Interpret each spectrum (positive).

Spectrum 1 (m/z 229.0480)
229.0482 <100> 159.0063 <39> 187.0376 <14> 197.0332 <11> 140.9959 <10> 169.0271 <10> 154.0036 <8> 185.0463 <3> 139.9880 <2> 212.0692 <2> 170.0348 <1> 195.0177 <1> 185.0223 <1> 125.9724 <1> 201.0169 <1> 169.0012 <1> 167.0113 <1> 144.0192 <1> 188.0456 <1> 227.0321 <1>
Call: Reads as nickel adduct ion (NiC8H15N2O2+). Confidence 0.63. Elutes at 20 s.

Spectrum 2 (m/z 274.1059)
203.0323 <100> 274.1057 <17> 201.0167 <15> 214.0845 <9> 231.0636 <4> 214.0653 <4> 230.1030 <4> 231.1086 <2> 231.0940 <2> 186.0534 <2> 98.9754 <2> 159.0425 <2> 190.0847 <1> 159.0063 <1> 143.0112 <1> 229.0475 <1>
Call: Unknown. Elutes at 21 s.

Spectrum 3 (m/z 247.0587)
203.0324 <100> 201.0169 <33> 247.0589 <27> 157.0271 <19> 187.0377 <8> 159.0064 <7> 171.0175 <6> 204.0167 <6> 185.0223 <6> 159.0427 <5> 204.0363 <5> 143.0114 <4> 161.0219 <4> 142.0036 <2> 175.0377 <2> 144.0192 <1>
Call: Precursor loses C2H6O to 201.0169. Candidate ion formulas, none certain: C7H12N4O4P+ 0.57. If right, neutral C7H11N4O4P, [M+H]+. Assuming C7H12N4O4P+: fragment formulas: 204.0167 C5H7N3O4P+, 203.0324 C5H8N4O3P+, 201.0169 C5H6N4O3P+. Elutes at 21 s.

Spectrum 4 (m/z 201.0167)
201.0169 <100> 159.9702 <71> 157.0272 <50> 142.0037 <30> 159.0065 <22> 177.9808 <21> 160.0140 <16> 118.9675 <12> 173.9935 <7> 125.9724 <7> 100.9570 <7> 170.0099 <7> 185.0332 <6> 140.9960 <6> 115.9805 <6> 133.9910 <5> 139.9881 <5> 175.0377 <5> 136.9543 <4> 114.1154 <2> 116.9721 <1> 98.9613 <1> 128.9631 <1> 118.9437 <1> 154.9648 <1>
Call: Precursor loses C2H2O to 159.0065, CO2 to 157.0272. Elutes at 27 s.

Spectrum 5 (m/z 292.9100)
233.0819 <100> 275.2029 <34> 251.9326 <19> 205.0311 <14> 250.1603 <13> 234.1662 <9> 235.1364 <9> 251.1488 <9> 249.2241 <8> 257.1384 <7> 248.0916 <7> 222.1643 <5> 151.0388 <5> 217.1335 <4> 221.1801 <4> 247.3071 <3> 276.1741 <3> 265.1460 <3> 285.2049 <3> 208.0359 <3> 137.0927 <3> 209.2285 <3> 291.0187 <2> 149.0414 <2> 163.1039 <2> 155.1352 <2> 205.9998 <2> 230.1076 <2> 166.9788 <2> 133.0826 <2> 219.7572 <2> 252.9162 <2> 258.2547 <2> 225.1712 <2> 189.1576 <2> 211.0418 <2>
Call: Likely inorganic or metal-containing ion. This scan alone may not settle the call. Confidence 0.78. Elutes at 29 s.

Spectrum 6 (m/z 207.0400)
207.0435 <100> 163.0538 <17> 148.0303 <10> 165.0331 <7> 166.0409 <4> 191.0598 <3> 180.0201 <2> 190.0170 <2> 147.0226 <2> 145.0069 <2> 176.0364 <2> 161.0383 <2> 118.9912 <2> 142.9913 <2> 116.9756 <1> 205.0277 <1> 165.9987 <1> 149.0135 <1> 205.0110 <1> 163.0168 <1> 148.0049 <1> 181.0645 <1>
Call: Likely metal adduct ion. Confidence 0.54. Elutes at 30 s.

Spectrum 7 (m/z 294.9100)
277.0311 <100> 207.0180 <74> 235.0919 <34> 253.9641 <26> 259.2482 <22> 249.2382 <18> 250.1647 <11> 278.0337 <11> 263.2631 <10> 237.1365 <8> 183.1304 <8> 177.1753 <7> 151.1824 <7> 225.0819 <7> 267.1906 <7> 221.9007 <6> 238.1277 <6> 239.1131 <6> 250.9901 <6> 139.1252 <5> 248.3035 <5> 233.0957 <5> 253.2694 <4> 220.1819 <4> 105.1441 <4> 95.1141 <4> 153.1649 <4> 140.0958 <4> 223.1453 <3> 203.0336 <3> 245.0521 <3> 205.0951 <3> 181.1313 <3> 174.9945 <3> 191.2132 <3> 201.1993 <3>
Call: Likely inorganic or metal-containing ion. This scan alone may not settle the call. Confidence 0.78. Elutes at 40 s.

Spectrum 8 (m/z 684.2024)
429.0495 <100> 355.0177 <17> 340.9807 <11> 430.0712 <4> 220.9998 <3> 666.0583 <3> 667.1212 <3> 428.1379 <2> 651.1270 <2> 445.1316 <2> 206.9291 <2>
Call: Likely siloxane background ion. This scan alone may not settle the call. Confidence 0.93. Elutes at 44 s.

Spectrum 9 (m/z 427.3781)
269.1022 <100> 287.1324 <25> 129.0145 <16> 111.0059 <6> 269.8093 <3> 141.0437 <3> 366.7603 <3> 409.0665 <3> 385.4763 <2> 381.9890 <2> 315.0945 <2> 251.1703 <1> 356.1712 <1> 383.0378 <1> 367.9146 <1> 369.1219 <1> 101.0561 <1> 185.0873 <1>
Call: Ion formula C26H51O4+; adduct and structure open. This scan alone may not settle the call. Some main peaks are unassigned, so the spectrum may be mixed. Elutes at 49 s.

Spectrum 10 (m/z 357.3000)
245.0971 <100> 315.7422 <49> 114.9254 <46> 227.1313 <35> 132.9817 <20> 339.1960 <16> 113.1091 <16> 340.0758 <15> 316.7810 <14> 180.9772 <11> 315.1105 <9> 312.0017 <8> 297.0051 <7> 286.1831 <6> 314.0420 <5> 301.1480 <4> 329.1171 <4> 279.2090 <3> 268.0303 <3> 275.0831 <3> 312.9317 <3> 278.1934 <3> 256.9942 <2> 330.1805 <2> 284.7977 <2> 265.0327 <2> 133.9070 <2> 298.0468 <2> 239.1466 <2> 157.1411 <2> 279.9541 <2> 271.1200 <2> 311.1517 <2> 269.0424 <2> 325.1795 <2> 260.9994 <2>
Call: Tentative composition C21H41O4+. This scan alone may not settle the call. Some main peaks are unassigned, so the spectrum may be mixed. Elutes at 57 s.

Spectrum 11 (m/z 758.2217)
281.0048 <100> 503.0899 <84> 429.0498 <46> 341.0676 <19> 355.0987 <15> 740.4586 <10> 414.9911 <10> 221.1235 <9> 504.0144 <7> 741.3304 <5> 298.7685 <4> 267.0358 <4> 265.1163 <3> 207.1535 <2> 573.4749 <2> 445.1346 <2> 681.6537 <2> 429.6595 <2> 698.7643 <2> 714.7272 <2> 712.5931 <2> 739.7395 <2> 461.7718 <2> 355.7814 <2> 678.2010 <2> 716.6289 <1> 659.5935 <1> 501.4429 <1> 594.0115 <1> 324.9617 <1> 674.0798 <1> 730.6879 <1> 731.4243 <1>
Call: Likely siloxane background ion. This scan alone may not settle the call. Confidence 0.93. Elutes at 58 s.

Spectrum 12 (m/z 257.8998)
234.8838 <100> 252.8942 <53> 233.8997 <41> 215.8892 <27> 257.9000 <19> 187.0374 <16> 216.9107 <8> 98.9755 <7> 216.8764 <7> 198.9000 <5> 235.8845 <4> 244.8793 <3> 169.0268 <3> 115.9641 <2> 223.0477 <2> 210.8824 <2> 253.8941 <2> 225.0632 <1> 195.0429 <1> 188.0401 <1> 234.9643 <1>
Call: Likely inorganic or metal-containing ion. Confidence 0.80. Elutes at 58 s.

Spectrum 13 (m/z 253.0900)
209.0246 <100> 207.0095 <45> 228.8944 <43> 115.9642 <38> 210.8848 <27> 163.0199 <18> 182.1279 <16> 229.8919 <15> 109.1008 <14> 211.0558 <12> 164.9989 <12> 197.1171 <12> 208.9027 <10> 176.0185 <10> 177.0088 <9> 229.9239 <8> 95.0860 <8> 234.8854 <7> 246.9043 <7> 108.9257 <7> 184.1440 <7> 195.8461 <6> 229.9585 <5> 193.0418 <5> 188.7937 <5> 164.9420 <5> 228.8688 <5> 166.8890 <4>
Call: Small ions: 109.1008 C8H13+, 95.0860 C7H11+. Elutes at 66 s.

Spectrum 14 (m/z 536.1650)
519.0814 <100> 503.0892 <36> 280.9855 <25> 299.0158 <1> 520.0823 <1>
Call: Likely siloxane background ion. This scan alone may not settle the call. Confidence 0.93. Elutes at 73 s.

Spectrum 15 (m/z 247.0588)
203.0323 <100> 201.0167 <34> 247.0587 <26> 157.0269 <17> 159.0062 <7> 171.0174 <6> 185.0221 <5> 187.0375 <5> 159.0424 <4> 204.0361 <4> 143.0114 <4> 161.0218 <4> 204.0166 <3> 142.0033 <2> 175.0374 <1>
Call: Precursor loses C2H6O to 201.0167. Candidate ion formulas, none certain: C7H12N4O4P+ 0.53. If right, neutral C7H11N4O4P, [M+H]+. Assuming C7H12N4O4P+: fragments: 203.0323 C5H8N4O3P+, 201.0167 C5H6N4O3P+. Elutes at 88 s.

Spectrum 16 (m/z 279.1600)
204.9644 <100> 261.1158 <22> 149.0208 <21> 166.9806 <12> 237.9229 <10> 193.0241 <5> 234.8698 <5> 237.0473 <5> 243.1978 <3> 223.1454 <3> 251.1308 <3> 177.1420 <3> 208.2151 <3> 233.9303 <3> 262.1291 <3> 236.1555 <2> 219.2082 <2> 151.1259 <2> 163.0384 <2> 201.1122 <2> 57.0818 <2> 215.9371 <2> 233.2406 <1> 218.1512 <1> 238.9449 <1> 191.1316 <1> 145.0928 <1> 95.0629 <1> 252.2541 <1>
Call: Tentative composition C16H23O4+. This scan alone may not settle the call. Some main peaks are unassigned, so the spectrum may be mixed. Elutes at 103 s.

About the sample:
Organism or sample type: Mus musculus
Mass spectrometer: LTQ Orbitrap Velos
Time: 7 days
Method: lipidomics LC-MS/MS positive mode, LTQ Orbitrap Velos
Material: lung
Study: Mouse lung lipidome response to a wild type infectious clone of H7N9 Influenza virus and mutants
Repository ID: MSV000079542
